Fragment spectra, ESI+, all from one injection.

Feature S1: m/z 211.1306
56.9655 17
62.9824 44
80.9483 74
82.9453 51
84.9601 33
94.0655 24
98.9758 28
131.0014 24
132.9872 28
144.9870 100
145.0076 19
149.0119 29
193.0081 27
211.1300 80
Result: No confident formula. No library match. Eluted at 2.4 min.

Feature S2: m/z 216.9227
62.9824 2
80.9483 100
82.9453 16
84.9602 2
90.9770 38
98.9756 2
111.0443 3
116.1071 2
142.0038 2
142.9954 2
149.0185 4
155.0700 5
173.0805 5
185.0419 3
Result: Probably not a sample metabolite as such: salt cluster ion, C2O2ClF3Na3+. Estimated probability 0.97. Eluted at 2.5 min.

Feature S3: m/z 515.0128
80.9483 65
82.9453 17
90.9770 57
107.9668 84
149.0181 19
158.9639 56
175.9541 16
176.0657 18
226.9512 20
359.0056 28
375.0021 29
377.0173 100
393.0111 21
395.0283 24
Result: No confident formula. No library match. Eluted at 2.5 min.

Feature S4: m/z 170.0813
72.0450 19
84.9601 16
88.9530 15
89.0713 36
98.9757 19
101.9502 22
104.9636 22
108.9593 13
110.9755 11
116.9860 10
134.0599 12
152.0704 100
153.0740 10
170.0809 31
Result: Ion C8H12NO3+, likely [M+H]+ of C8H11NO3; structure open. Eluted at 2.4 min.

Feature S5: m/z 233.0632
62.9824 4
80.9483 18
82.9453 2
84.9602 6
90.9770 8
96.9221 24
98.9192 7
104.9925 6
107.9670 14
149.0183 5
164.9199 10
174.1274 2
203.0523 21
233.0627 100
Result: Tentative composition C7H14NaO7+. The call may need more than this one scan. Eluted at 2.5 min.

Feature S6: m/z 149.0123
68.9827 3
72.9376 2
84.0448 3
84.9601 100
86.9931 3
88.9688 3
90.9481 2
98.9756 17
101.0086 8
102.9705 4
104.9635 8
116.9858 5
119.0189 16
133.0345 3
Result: Likely inorganic or metal-containing ion. Estimated probability 0.80. Eluted at 2.4 min.

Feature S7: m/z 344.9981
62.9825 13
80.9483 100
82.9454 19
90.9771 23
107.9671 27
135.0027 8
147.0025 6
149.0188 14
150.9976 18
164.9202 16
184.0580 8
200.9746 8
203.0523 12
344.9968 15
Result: Likely inorganic or metal-containing ion. Estimated probability 0.80. Eluted at 2.4 min.

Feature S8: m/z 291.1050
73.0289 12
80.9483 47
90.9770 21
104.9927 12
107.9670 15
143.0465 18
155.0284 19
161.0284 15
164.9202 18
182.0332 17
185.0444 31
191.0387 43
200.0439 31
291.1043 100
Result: By mass alone: 73.0289 C3H5O2+. No confident formula. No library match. Eluted at 2.4 min.

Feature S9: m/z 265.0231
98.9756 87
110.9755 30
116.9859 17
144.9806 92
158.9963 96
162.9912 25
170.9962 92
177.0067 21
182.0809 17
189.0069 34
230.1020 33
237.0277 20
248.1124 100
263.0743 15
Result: Probably not a sample metabolite as such: calcium adduct ion, CaC7H13O8+. Estimated probability 0.52. Eluted at 2.3 min.

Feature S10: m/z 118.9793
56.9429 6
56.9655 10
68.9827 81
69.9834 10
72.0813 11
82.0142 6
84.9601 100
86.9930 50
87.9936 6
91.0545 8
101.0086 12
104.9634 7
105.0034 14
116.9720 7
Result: Likely inorganic or metal-containing ion. Estimated probability 0.80. Eluted at 2.5 min.

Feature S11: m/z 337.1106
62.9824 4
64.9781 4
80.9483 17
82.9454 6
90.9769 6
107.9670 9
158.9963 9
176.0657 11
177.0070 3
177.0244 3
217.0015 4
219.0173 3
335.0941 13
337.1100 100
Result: Likely metal adduct ion. Estimated probability 0.60. Eluted at 2.4 min.

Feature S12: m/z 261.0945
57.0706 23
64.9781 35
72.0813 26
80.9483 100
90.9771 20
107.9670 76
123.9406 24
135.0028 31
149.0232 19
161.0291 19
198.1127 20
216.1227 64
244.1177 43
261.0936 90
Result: By mass alone: 72.0813 C4H10N+. No confident formula. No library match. Eluted at 2.5 min.

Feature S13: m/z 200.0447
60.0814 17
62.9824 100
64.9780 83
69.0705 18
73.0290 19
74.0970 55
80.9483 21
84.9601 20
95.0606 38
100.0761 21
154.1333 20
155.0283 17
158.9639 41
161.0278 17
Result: No confident formula. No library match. Eluted at 2.5 min.

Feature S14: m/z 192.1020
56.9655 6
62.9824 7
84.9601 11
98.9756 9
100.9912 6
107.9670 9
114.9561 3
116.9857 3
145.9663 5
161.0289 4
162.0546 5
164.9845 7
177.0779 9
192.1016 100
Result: No confident formula. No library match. Eluted at 2.5 min.

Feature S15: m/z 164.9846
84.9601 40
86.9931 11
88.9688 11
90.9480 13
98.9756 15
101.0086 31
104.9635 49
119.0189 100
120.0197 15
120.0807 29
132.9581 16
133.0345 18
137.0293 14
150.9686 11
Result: Neutral losses: CH4O to 132.9581, C2H4O2 to 104.9635. No confident formula. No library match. Eluted at 2.6 min.

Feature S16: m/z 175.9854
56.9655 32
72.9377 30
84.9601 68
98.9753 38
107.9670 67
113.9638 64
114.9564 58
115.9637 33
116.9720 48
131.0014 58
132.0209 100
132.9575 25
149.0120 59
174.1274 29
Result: Likely inorganic or metal-containing ion. Estimated probability 0.80. Eluted at 2.5 min.

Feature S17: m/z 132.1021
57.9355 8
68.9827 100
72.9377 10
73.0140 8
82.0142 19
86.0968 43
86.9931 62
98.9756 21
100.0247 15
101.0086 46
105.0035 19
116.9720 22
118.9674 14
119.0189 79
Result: Ion C6H14NO2+, likely [M+H]+ of C6H13NO2; structure open. Some main peaks are unassigned, so the spectrum may be mixed. Eluted at 2.4 min.

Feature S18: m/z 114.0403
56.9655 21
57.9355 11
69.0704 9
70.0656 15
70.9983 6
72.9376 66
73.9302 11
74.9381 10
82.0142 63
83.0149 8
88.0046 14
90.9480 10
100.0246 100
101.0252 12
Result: Probably not a sample metabolite as such: magnesium adduct ion, MgC3H8NO2+. Estimated probability 0.73. Eluted at 2.4 min.

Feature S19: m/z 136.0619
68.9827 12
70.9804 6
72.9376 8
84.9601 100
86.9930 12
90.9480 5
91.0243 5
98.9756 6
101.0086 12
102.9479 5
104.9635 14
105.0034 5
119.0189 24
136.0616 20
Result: Tentative composition C5H6N5+. The call may need more than this one scan. Some main peaks are unassigned, so the spectrum may be mixed. Eluted at 2.5 min.

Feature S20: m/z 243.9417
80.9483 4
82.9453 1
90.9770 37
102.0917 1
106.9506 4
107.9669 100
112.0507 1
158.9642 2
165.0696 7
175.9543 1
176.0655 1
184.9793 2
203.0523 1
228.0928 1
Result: Likely inorganic or metal-containing ion. Estimated probability 0.80. Eluted at 2.5 min.

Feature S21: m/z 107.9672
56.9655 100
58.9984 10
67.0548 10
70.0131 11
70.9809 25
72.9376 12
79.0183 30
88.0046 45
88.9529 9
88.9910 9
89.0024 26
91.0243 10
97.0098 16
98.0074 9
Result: No confident formula. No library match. Eluted at 2.5 min.

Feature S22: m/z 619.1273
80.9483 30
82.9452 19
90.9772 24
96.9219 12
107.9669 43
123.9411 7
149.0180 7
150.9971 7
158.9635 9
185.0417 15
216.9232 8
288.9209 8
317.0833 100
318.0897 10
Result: Ion C26H28NaO16+, likely [M+Na]+ of C26H28O16; structure open. Some main peaks are unassigned, so the spectrum may be mixed. Eluted at 2.4 min.

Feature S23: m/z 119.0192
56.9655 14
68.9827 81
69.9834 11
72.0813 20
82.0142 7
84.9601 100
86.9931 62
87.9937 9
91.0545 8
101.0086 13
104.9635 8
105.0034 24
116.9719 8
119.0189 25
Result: Probably not a sample metabolite as such: magnesium adduct ion, MgC2H7O4+. Estimated probability 0.71. Eluted at 2.4 min.

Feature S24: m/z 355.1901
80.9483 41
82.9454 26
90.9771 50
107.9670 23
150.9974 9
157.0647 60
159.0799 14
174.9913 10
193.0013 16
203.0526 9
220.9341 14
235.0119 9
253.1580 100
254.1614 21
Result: Ion C22H27O4+, likely [M+H]+ of C22H26O4; structure open. Some main peaks are unassigned, so the spectrum may be mixed. Eluted at 2.3 min.

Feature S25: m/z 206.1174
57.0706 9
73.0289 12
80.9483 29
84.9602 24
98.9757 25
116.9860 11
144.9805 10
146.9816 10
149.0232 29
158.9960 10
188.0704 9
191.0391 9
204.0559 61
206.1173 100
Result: By mass alone: 73.0289 C3H5O2+. No confident formula. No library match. Eluted at 2.4 min.

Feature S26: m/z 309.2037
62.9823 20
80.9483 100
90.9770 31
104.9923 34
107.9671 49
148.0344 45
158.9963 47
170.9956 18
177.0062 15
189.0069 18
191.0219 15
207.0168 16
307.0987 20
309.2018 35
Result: Tentative composition C16H30NaO4+. The call may need more than this one scan. Some main peaks are unassigned, so the spectrum may be mixed. Eluted at 2.4 min.

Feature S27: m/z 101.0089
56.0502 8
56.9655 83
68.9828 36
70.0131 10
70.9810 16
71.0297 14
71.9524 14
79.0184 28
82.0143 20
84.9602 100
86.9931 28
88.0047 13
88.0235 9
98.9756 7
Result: Neutral losses: CH4O to 68.9828. No confident formula. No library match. Eluted at 2.4 min.

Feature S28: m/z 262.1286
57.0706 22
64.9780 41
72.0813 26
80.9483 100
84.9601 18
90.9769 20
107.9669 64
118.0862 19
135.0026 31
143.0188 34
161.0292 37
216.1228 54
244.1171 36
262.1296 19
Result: Tentative composition C11H20NO6+. Some main peaks are unassigned, so the spectrum may be mixed. Eluted at 2.5 min.

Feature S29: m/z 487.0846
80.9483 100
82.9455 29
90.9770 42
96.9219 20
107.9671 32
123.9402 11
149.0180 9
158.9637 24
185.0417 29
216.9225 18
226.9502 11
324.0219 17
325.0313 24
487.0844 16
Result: Likely inorganic or metal-containing ion. Estimated probability 0.80. Eluted at 2.3 min.

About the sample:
Species: Nelumbo nucifera
Acquired on: Q Exactive
Study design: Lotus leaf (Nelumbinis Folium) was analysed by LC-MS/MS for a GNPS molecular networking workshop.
Material: leaf
Method: Q Exactive
Data set: Workshop molecular network
Accession: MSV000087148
